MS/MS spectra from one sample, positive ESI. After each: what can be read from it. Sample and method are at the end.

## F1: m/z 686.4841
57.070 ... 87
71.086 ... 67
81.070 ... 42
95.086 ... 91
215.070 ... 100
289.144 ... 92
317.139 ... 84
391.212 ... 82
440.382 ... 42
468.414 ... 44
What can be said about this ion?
Best ion formula, uncertain: C37H68NO10+. A better scan would help confirm this. Estimated probability 0.72. Elutes at 438 s.
Assigned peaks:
  57.070 C4H9+
  71.086 C5H11+
  81.070 C6H9+
  95.086 C7H11+
  215.070 C13H11O3+
  289.144 C17H21O4+
  317.139 C18H21O5+

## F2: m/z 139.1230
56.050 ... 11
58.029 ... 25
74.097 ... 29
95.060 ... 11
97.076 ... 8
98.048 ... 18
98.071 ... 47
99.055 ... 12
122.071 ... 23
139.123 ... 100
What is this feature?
Best ion formula, uncertain: C8H15N2+. A better scan would help confirm this. Elutes at 438 s.

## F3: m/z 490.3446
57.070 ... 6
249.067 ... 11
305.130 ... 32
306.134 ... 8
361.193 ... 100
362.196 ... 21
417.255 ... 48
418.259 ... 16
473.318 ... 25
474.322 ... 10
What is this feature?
Best ion formula, uncertain: C29H49NO3P+. Class: Benzene and substituted derivatives. A better scan would help confirm this. Estimated probability 0.77. Elutes at 439 s.
Structure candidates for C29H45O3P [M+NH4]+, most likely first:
  bis(2,4-ditert-butylphenyl) methyl phosphite, COP(Oc1ccc(C(C)(C)C)cc1C(C)(C)C)Oc1ccc(C(C)(C)C)cc1C(C)(C)C 0.29
  CC(C)(C)c1ccc(OP(C)(=O)Oc2ccc(C(C)(C)C)cc2C(C)(C)C)c(C(C)(C)C)c1 0.08
  something else 0.63
Assigned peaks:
  57.070 C4H9+
  249.067 C13H14O3P+
  305.130 C17H22O3P+
  361.193 C21H30O3P+
  417.255 C25H38O3P+
  473.318 C29H46O3P+

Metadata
Sample origin: Homo sapiens
Mass spectrometer: Q Exactive
Material: human milk
Accession: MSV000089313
